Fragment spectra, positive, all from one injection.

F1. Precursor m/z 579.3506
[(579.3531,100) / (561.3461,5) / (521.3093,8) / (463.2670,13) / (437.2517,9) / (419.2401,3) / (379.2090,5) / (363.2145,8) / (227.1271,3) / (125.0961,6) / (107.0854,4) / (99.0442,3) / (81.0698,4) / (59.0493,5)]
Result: Small ions: 125.0961 C8H13O+, 107.0854 C8H11+, 99.0442 C5H7O2+, 81.0698 C6H9+, 59.0493 C3H7O+. Elutes at 305 s.

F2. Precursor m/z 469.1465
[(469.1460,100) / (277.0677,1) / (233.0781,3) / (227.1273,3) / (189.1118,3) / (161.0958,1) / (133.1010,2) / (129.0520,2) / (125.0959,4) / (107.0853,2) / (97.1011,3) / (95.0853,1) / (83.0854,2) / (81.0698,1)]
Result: Peaks explained: 189.1118 C9H17O4+, 125.0959 C8H13O+, 97.1011 C7H13+. Ion C23H26NaO9+, likely [M+Na]+ of C23H26O9; structure open. Elutes at 305 s.

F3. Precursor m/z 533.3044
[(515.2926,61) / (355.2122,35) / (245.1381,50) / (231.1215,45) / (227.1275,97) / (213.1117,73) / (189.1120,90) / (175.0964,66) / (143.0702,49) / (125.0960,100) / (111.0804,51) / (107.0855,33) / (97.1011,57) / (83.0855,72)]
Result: Small ions: 143.0702 C7H11O3+, 125.0960 C8H13O+, 111.0804 C7H11O+, 97.1011 C7H13+, 83.0855 C6H11+. Elutes at 306 s.

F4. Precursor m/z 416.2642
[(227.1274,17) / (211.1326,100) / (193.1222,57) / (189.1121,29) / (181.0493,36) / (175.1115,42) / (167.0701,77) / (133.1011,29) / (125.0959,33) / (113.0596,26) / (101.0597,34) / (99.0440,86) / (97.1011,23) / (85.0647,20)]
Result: Fragment formulas: 211.1326 C12H19O3+, 193.1222 C12H17O2+, 167.0701 C9H11O3+, 99.0440 C5H7O2+. Ion C21H38NO7+, likely [M+NH4]+ of C21H34O7; structure open. Elutes at 306 s.

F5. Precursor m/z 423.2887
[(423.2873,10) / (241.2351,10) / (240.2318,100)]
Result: Likely CCCCCCCCCCCC(=O)NCCC[N+](C)(C)CC(O)CS(=O)(=O)[O-] or a close isomer (C20H42N2O5S, [M+H]+). Likely class: Fatty Acyls. Elutes at 306 s.
Structure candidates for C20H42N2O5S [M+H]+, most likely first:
0.77 CCCCCCCCCCCC(=O)NCCC[N+](C)(C)CC(O)CS(=O)(=O)[O-]
0.23 not listed

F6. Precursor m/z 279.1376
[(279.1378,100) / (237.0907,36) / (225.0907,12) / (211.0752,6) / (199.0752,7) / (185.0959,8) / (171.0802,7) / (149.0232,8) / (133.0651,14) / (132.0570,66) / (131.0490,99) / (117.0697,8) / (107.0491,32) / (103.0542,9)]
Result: Precursor loses C3H6 to 237.0907. Ion formula probably C19H19O2+. Elutes at 306 s.

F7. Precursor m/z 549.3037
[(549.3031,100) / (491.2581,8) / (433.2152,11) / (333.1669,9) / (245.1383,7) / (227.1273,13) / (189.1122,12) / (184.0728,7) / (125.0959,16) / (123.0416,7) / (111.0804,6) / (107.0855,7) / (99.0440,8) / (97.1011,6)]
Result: Small ions: 125.0959 C8H13O+, 111.0804 C7H11O+, 107.0855 C8H11+, 99.0440 C5H7O2+, 97.1011 C7H13+. Elutes at 307 s.

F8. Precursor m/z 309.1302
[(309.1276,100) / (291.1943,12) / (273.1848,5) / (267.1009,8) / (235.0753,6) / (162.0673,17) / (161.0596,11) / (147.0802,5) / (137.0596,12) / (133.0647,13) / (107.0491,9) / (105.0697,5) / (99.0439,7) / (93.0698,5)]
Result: Small ions: 137.0596 C8H9O2+, 107.0491 C7H7O+, 105.0697 C8H9+, 99.0439 C5H7O2+, 93.0698 C7H9+. Elutes at 307 s.

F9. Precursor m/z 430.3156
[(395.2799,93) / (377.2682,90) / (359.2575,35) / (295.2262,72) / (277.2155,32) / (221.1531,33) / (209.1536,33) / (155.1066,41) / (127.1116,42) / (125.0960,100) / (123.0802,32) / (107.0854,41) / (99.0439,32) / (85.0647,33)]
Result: Assigned ions: 395.2799 C23H39O5+, 377.2682 C23H37O4+, 125.0960 C8H13O+. Ion C23H44NO6+, likely [M+NH4]+ of C23H40O6; structure open. Elutes at 307 s.

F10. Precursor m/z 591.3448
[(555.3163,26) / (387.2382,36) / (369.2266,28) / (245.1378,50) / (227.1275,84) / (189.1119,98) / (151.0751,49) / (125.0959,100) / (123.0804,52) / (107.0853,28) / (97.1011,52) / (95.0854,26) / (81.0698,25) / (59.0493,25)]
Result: Small ions: 125.0959 C8H13O+, 123.0804 C8H11O+, 107.0853 C8H11+, 97.1011 C7H13+, 95.0854 C7H11+. Elutes at 308 s.

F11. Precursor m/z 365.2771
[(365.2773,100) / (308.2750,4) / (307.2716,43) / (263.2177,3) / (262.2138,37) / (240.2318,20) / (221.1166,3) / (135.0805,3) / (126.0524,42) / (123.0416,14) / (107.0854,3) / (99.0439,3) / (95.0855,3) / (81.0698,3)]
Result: Fragments: 307.2716 C17H36N2NaO+, 126.0524 C4H9NNaO2+. Likely Lauramidopropyl betaine, CCCCCCCCCCCC(=O)NCCC[N+](C)(C)CC(=O)[O-] or a close isomer (C19H38N2O3, [M+Na]+). Elutes at 308 s.
Structure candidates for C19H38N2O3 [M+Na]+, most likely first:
0.83 Lauramidopropyl betaine, CCCCCCCCCCCC(=O)NCCC[N+](C)(C)CC(=O)[O-]
0.17 not listed

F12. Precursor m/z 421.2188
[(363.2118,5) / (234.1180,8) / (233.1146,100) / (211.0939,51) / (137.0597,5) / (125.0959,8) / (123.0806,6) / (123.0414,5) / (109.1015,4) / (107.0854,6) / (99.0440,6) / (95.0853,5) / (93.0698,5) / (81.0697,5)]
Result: Small ions: 125.0959 C8H13O+, 123.0806 C8H11O+, 107.0854 C8H11+, 99.0440 C5H7O2+, 95.0853 C7H11+. Tentative formulas, best first: C21H34NaO7+ (91% of fragment height). Elutes at 309 s.

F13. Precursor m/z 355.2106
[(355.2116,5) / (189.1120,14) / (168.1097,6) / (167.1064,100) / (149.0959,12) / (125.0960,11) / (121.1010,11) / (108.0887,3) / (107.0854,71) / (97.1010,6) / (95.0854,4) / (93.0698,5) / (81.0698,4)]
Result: Assigned ions: 167.1064 C10H15O2+, 107.0854 C8H11+. Ion C19H31O6+, likely [M+H]+ of C19H30O6; structure open. Elutes at 309 s.

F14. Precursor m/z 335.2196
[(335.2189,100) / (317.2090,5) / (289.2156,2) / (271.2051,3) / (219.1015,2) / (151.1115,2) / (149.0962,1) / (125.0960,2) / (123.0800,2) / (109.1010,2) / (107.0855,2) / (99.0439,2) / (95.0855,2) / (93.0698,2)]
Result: Precursor loses H2O to 317.2090. Ion formula probably C18H32NaO4+. This scan alone may not settle the call. Elutes at 310 s.

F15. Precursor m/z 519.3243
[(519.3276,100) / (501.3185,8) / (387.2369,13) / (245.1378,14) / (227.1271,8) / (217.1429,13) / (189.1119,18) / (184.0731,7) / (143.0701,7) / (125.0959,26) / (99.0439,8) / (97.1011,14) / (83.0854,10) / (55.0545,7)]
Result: Small ions: 143.0701 C7H11O3+, 125.0959 C8H13O+, 99.0439 C5H7O2+, 97.1011 C7H13+, 83.0854 C6H11+. Elutes at 310 s.

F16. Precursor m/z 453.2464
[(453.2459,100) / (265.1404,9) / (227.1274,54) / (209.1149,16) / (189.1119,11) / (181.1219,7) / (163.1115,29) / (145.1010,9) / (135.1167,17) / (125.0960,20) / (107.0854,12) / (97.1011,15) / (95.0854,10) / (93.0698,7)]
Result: Ion formula probably C24H37O8+. Another ion of the same compound would help confirm this. Elutes at 311 s.

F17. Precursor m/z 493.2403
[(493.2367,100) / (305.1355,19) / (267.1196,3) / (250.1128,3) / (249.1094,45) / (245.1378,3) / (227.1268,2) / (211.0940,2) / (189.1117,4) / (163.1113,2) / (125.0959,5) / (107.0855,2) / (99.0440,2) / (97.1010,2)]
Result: Small ions: 163.1113 C11H15O+, 125.0959 C8H13O+, 107.0855 C8H11+, 99.0440 C5H7O2+. Tentative formulas, best first: C24H38NaO9+ (92% of fragment height). Elutes at 311 s.

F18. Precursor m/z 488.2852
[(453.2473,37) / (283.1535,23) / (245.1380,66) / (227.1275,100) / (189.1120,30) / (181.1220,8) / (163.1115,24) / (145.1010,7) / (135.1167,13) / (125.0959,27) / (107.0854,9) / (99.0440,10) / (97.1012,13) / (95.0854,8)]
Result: Precursor loses H2O + NH3 to 453.2473. Tentative formulas, best first: C24H42NO9+ (97% of fragment height). Top candidate: [M+NH4]+ of C24H38O9. Under C24H42NO9+: assigned ions: 453.2473 C24H37O8+, 245.1380 C12H21O5+, 227.1275 C12H19O4+. Elutes at 311 s.

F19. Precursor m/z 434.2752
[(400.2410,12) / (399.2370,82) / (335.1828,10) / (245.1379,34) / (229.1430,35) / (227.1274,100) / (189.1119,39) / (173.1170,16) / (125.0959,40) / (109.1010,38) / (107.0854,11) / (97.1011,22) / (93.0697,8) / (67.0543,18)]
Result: Precursor loses H2O + NH3 to 399.2370. Fragment formulas: 399.2370 C21H35O7+, 229.1430 C12H21O4+, 227.1274 C12H19O4+, 189.1119 C9H17O4+, 125.0959 C8H13O+, 109.1010 C8H13+. Ion C21H40NO8+, likely [M+NH4]+ of C21H36O8; structure open. Elutes at 312 s.

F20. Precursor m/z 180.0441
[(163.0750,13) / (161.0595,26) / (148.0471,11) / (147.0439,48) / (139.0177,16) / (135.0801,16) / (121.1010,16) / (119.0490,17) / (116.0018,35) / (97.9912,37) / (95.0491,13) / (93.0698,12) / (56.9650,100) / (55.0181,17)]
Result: Small ions: 55.0181 C3H3O+. Elutes at 313 s.

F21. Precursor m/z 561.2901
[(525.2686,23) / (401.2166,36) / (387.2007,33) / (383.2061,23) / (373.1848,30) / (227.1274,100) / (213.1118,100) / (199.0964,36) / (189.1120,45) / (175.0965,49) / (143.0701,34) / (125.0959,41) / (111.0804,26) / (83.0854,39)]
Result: Precursor loses 2 H2O to 525.2686. Peaks explained: 227.1274 C12H19O4+, 213.1118 C11H17O4+, 175.0965 C8H15O4+. Ion formula probably C27H45O12+. Elutes at 313 s.

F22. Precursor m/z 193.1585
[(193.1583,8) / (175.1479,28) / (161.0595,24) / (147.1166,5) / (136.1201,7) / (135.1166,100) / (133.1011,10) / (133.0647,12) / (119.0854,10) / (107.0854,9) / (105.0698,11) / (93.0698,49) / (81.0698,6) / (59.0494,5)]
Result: Precursor loses H2O to 175.1479. Ion C13H21O+, likely [M+H]+ of C13H20O; structure open. Elutes at 314 s.
Structure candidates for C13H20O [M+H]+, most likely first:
0.05 Ionone, CC(=O)C=CC1C(C)=CCCC1(C)C
0.05 1-(3-methyl-6-prop-1-en-2-ylcyclohex-2-en-1-yl)propan-2-one, C=C(C)C1CCC(C)=CC1CC(C)=O
0.04 pseudoionone, CC(=O)C=CC=C(C)CCC=C(C)C
0.86 not listed

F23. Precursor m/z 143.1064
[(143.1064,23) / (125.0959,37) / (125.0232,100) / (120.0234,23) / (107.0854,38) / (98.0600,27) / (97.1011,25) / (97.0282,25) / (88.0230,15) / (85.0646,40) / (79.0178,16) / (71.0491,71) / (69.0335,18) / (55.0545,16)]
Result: Precursor loses H2O to 125.0959, 2 H2O to 107.0854, CH2O2 to 97.1011. Peaks explained: 125.0959 C8H13O+, 107.0854 C8H11+, 97.1011 C7H13+, 85.0646 C5H9O+, 71.0491 C4H7O+, 69.0335 C4H5O+. Ion formula C8H15O2+; adduct and structure open. Elutes at 314 s.

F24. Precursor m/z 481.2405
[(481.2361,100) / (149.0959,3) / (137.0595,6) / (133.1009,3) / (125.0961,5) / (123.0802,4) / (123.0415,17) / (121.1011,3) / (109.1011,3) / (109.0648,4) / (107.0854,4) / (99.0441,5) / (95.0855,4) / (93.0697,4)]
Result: Small ions: 125.0961 C8H13O+, 107.0854 C8H11+, 99.0441 C5H7O2+, 95.0855 C7H11+, 93.0697 C7H9+. Tentative formulas, best first: C23H38NaO9+ (96% of fragment height). Elutes at 315 s.

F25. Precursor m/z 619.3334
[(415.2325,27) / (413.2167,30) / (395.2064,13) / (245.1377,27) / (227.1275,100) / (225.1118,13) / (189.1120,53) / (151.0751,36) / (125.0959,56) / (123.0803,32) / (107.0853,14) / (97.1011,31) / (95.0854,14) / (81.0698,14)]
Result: Fragments: 227.1275 C12H19O4+, 125.0959 C8H13O+. Ion formula probably C30H51O13+. Elutes at 315 s.

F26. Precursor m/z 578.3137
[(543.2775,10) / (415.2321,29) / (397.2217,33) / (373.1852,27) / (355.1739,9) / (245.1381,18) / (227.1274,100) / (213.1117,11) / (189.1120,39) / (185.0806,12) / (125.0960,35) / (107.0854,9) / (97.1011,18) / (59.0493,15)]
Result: Precursor loses H2O + NH3 to 543.2775. Main product ions: 397.2217 C21H33O7+, 227.1274 C12H19O4+, 189.1120 C9H17O4+, 125.0960 C8H13O+. Ion formula probably C27H48NO12+. Elutes at 315 s.

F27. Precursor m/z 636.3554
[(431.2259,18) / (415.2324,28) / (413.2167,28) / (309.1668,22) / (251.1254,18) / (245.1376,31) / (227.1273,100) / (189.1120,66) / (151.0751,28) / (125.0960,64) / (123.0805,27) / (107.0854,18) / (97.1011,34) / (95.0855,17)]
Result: Main product ions: 227.1273 C12H19O4+, 189.1120 C9H17O4+, 125.0960 C8H13O+, 97.1011 C7H13+. Ion formula probably C30H54NO13+. Elutes at 316 s.

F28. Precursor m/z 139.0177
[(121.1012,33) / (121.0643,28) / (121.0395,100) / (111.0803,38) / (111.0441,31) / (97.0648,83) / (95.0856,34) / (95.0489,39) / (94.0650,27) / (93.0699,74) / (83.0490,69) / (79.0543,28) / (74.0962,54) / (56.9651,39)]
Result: No confident match or formula. Elutes at 316 s.

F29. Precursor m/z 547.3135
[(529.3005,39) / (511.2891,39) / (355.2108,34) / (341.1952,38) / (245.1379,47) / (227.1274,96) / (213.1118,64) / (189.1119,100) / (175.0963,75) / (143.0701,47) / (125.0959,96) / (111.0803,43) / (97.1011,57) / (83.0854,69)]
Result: Small ions: 143.0701 C7H11O3+, 125.0959 C8H13O+, 111.0803 C7H11O+, 97.1011 C7H13+, 83.0854 C6H11+. Tentative formulas, best first: C26H48N2O8P+ (91% of fragment height). Elutes at 317 s.

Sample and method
Source given for the study: built environment
Instrument: Q Exactive
Preparation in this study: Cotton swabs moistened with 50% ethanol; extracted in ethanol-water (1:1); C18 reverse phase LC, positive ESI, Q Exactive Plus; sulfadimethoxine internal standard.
This injection: setting: teaching building; surface location: elevatorFloor; extract: 50% ethanol; method: C18 positive ESI Q Exactive Plus; material: cloth surface swab
Project: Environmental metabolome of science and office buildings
